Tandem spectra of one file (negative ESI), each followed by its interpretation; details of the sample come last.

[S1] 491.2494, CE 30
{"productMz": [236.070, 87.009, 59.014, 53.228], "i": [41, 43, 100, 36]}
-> Ion formula probably C23H39O11-. Confidence 0.61. The spectrum may be mixed. It comes off at 9.0 min.
Fragment ions: 236.070 = C12H12O5-•; 87.009 = C3H3O3-; 59.014 = C2H3O2-

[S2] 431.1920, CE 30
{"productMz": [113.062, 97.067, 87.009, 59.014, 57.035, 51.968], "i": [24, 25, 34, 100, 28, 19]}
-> Ion formula probably C20H31O10-. Confidence 0.83. The spectrum may be mixed. It comes off at 9.0 min.
Fragment ions: 97.067 = C6H9O-; 87.009 = C3H3O3-; 59.014 = C2H3O2-; 57.035 = C3H5O-

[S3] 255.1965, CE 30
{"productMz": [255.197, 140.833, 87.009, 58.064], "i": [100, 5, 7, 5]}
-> Ion formula probably C15H27O3-. The spectrum may be mixed. It comes off at 9.0 min.

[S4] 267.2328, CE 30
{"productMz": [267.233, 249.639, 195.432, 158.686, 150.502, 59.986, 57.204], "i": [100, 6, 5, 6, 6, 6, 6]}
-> Ion formula probably C17H31O2-. This scan alone may not settle the call. It comes off at 9.0 min.

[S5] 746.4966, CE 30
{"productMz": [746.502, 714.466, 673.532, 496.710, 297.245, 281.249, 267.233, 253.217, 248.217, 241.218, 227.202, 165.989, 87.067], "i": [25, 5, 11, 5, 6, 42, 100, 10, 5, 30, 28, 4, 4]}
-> Ion C39H73NO10P-, likely [M-H]- of C39H74NO10P; structure open. Likely class: Glycerophospholipids. Confidence 0.83. It comes off at 9.0 min.
Fragment ions: 746.502 = C39H73NO10P- (precursor); 281.249 = C18H33O2-; 267.233 = C17H31O2-; 253.217 = C16H29O2-; 241.218 = C15H29O2-; 227.202 = C14H27O2-

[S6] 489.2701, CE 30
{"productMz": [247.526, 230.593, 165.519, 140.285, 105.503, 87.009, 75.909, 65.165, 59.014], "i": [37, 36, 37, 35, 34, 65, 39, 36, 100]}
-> Ion formula probably C24H41O10-. This scan alone may not settle the call. Some main peaks are unassigned, so the spectrum may be mixed. The spectrum may be mixed. It comes off at 9.0 min.

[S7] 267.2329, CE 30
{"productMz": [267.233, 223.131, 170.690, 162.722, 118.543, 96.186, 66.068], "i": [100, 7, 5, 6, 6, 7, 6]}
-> Ion formula probably C17H31O2-. This scan alone may not settle the call. It comes off at 9.1 min.

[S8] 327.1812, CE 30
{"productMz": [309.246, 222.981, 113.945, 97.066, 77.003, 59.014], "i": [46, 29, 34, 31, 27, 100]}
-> Ion formula probably C17H27O6-. Confidence 0.52. The spectrum may be mixed. It comes off at 9.0 min.
Fragment ions: 97.066 = C6H9O-; 59.014 = C2H3O2-

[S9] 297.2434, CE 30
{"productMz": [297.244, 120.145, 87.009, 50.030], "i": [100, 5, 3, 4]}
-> Ion formula C18H33O3-; adduct and structure open. This scan alone may not settle the call. It comes off at 9.0 min.

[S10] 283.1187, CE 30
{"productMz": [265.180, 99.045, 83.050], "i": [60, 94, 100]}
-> Ion formula C14H19O6-; adduct and structure open. This scan alone may not settle the call. Confidence 0.96. The spectrum may be mixed. It comes off at 9.0 min.
Fragment ions: 99.045 = C5H7O2-; 83.050 = C5H7O-

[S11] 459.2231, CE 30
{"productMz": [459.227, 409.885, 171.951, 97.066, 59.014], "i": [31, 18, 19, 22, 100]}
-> Ion formula probably C22H35O10-. Confidence 0.59. The spectrum may be mixed. It comes off at 9.0 min.
Fragment ions: 459.227 = C22H35O10- (precursor); 97.066 = C6H9O-; 59.014 = C2H3O2-

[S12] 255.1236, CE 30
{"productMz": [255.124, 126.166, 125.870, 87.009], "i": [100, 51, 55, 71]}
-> Ion formula C13H19O5-; adduct and structure open. This scan alone may not settle the call. The spectrum may be mixed. It comes off at 9.0 min.

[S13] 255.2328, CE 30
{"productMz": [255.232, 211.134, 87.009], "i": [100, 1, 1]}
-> Ion formula probably C16H31O2-. This scan alone may not settle the call. It comes off at 9.0 min.

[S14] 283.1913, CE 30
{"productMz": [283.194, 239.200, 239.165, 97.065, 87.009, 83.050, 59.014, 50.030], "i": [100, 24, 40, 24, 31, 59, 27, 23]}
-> Ion formula probably C16H27O4-. Confidence 0.80. The spectrum may be mixed. It comes off at 9.0 min.
Fragment ions: 283.194 = C16H27O4- (precursor); 239.165 = C14H23O3- (loss of C2H4O); 97.065 = C6H9O-; 87.009 = C3H3O3-; 83.050 = C5H7O-; 59.014 = C2H3O2-

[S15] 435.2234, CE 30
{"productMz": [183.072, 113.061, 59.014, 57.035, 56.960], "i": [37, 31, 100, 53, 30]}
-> Ion formula probably C20H35O10-. This scan alone may not settle the call. Confidence 0.87. It comes off at 9.0 min.
Fragment ions: 113.061 = C6H9O2-; 59.014 = C2H3O2-; 57.035 = C3H5O-

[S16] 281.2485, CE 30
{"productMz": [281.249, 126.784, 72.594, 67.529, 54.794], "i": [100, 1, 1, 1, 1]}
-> Ion formula probably C18H33O2-. This scan alone may not settle the call. It comes off at 9.0 min.

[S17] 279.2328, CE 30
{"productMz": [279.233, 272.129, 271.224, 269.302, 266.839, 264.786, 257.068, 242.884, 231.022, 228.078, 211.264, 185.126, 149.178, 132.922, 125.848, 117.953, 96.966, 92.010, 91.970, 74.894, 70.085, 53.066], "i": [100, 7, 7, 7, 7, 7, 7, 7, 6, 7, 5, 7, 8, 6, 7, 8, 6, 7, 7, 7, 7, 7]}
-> Ion formula C18H31O2-; adduct and structure open. This scan alone may not settle the call. It comes off at 9.0 min.

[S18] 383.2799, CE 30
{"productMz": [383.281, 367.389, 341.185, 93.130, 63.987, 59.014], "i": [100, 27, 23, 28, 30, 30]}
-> Ion formula C22H39O5-; adduct and structure open. This scan alone may not settle the call. The spectrum may be mixed. It comes off at 9.0 min.

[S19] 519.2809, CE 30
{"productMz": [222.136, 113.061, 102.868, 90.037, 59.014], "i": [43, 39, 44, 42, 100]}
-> Ion formula probably C25H43O11-. This ion alone may not settle the call. Confidence 0.82. The spectrum may be mixed. It comes off at 9.0 min.
Fragment ions: 113.061 = C6H9O2-; 59.014 = C2H3O2-

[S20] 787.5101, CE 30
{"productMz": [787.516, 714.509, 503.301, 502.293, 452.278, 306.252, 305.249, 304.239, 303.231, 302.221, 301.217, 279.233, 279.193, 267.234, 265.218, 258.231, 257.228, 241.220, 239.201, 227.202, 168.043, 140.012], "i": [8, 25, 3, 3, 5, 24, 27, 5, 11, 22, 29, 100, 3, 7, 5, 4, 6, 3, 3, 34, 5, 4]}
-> Lipid PE 40:8 (C45H74NO8P, [M-H]-); chains and positions are not fixed. The selected precursor is its M+1 isotope peak. Confidence 0.91. It comes off at 9.0 min.

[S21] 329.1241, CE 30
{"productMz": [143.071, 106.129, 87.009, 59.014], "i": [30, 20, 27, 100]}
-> Ion formula probably C15H21O8-. This scan alone may not settle the call. Confidence 0.86. The spectrum may be mixed. It comes off at 9.0 min.
Fragment ions: 143.071 = C7H11O3-; 87.009 = C3H3O3-; 59.014 = C2H3O2-

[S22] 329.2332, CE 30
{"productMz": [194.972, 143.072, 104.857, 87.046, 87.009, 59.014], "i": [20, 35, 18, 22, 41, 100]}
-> Ion formula probably C18H33O5-. Confidence 0.57. The spectrum may be mixed. It comes off at 9.0 min.
Fragment ions: 143.072 = C7H11O3-; 87.046 = C4H7O2-; 87.009 = C3H3O3-; 59.014 = C2H3O2-

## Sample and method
Species: Caenorhabditis elegans
Acquired on: Thermo Orbitrap ID-X Tribrid
Sample: time: day 1 adult; method: negative mode lipidomics, C18; genotype: wild type; material: whole worms (day 1 adults); medium: NGM plates with OP50, 51 mM NaCl; sample source: C.Elegans tissue
Title: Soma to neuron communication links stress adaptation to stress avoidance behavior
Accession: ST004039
